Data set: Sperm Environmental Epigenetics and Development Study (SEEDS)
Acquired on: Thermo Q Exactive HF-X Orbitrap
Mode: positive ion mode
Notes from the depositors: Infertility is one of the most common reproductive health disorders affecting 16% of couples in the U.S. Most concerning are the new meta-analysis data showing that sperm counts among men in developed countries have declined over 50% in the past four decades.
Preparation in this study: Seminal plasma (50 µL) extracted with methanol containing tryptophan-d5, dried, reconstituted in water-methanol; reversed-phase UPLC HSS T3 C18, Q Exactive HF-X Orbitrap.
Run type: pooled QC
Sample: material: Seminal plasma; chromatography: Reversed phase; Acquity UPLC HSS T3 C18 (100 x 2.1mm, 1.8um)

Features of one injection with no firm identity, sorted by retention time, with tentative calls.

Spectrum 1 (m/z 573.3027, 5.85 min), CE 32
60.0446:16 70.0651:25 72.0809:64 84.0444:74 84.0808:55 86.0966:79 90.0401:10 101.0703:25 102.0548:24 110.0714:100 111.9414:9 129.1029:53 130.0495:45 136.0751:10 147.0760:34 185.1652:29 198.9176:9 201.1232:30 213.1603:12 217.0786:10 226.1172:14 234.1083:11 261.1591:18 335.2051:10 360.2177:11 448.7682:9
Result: Low-mass fragments fit 147.0760 C5H11N2O3+, 130.0495 C5H8NO3+, 129.1029 C6H13N2O+, 110.0714 C5H8N3+, 102.0548 C4H8NO2+, 86.0966 C5H12N+, 84.0808 C5H10N+, 84.0444 C4H6NO+, 72.0809 C4H10N+, 70.0651 C4H8N+, 60.0446 C2H6NO+. Possible markers: 110.0714 (histidine immonium), 86.0966 (leucine or isoleucine immonium), 84.0808 (lysine or pipecolate immonium). Formula: undetermined. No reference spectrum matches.

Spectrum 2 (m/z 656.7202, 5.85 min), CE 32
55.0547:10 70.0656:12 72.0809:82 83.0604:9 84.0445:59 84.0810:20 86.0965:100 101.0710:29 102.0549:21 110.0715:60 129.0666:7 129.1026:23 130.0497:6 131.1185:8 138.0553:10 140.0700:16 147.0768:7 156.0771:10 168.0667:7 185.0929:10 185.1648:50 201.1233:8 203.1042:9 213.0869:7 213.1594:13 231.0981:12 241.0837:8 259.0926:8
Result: Low-mass fragments fit 156.0771 C6H10N3O2+, 147.0768 C5H11N2O3+, 138.0553 C7H8NO2+, 131.1185 C6H15N2O+, 130.0497 C5H8NO3+, 129.1026 C6H13N2O+, 110.0715 C5H8N3+, 102.0549 C4H8NO2+, 101.0710 C4H9N2O+, 86.0965 C5H12N+, 84.0810 C5H10N+, 84.0445 C4H6NO+, 83.0604 C4H7N2+, 72.0809 C4H10N+, 70.0656 C4H8N+, 55.0547 C4H7+. Possible markers: 110.0715 (histidine immonium), 86.0965 (leucine or isoleucine immonium), 84.0810 (lysine or pipecolate immonium). Formula: undetermined. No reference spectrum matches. The spectrum may be mixed.

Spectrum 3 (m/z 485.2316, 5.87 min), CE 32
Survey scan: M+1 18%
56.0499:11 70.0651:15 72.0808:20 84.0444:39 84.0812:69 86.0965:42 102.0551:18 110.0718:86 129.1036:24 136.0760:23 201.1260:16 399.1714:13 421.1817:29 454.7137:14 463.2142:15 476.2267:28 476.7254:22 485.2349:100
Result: Low-mass fragments fit 136.0760 C8H10NO+, 110.0718 C5H8N3+, 102.0551 C4H8NO2+, 86.0965 C5H12N+, 84.0812 C5H10N+, 84.0444 C4H6NO+, 72.0808 C4H10N+, 70.0651 C4H8N+, 56.0499 C3H6N+. Possible markers: 136.0760 (tyrosine immonium), 110.0718 (histidine immonium), 86.0965 (leucine or isoleucine immonium). Formula: undetermined. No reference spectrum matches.

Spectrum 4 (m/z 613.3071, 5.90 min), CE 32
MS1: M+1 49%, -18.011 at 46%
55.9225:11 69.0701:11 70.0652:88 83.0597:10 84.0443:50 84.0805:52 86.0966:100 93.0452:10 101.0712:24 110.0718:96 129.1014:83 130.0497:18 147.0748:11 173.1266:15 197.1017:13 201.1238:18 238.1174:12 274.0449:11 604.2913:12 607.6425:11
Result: Low-mass fragments fit 130.0497 C5H8NO3+, 110.0718 C5H8N3+, 101.0712 C4H9N2O+, 93.0452 C5H5N2+, 86.0966 C5H12N+, 84.0805 C5H10N+, 84.0443 C4H6NO+, 70.0652 C4H8N+, 69.0701 C5H9+. Possible markers: 110.0718 (histidine immonium), 86.0966 (leucine or isoleucine immonium), 84.0805 (lysine or pipecolate immonium). Formula: undetermined. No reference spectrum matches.

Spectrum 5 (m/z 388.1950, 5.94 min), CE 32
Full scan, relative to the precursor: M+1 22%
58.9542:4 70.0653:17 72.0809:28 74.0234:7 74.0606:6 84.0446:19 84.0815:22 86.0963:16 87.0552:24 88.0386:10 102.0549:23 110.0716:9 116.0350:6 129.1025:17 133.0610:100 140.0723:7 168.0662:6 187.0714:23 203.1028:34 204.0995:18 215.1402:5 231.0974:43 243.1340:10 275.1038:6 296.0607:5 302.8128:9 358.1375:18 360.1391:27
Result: Low-mass fragments fit 168.0662 C8H10NO3+, 129.1025 C6H13N2O+, 110.0716 C5H8N3+, 102.0549 C4H8NO2+, 87.0552 C3H7N2O+, 86.0963 C5H12N+, 84.0446 C4H6NO+, 74.0606 C3H8NO+, 74.0234 C2H4NO2+, 72.0809 C4H10N+, 70.0653 C4H8N+. Possible markers: 86.0963 (leucine or isoleucine immonium), 84.0446 (glutamate or glutamine fragment), 70.0653 (proline immonium). Formula: undetermined. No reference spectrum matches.

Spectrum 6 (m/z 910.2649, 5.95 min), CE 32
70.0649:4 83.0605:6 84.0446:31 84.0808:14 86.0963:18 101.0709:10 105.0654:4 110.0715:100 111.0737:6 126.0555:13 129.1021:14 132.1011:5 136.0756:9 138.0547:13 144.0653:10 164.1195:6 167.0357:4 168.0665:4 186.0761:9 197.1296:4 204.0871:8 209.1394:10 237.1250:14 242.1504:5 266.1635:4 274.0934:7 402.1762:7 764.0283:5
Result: Low-mass fragments fit 144.0653 C6H10NO3+, 138.0547 C7H8NO2+, 136.0756 C8H10NO+, 129.1021 C6H13N2O+, 126.0555 C6H8NO2+, 110.0715 C5H8N3+, 101.0709 C4H9N2O+, 86.0963 C5H12N+, 84.0808 C5H10N+, 84.0446 C4H6NO+, 83.0605 C4H7N2+. Possible markers: 110.0715 (histidine immonium), 86.0963 (leucine or isoleucine immonium), 84.0446 (glutamate or glutamine fragment). Formula: undetermined. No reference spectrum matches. The spectrum may be mixed.

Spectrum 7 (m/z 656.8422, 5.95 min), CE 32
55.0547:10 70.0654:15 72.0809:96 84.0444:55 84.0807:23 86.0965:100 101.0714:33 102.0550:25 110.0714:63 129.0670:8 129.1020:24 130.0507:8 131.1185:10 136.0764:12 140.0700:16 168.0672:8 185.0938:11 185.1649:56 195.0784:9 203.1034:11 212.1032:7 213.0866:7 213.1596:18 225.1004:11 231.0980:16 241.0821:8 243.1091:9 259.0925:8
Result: Low-mass fragments fit 136.0764 C8H10NO+, 131.1185 C6H15N2O+, 129.1020 C6H13N2O+, 110.0714 C5H8N3+, 102.0550 C4H8NO2+, 101.0714 C4H9N2O+, 86.0965 C5H12N+, 84.0807 C5H10N+, 84.0444 C4H6NO+, 72.0809 C4H10N+, 70.0654 C4H8N+, 55.0547 C4H7+. Possible markers: 110.0714 (histidine immonium), 86.0965 (leucine or isoleucine immonium), 84.0807 (lysine or pipecolate immonium). Formula: undetermined. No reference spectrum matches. The spectrum may be mixed.

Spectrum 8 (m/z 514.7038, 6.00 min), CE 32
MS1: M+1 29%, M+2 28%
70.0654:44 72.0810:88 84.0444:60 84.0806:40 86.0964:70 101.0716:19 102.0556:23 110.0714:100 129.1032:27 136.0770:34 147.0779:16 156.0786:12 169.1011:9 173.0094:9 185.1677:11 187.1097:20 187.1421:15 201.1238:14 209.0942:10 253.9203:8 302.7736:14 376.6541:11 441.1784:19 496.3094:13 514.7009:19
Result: Low-mass fragments fit 169.1011 C13H13+, 110.0714 C5H8N3+, 102.0556 C4H8NO2+, 101.0716 C4H9N2O+, 86.0964 C5H12N+, 84.0806 C5H10N+, 84.0444 C4H6NO+, 72.0810 C4H10N+, 70.0654 C4H8N+. Possible markers: 110.0714 (histidine immonium), 86.0964 (leucine or isoleucine immonium), 84.0806 (lysine or pipecolate immonium). Formula: undetermined. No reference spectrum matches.
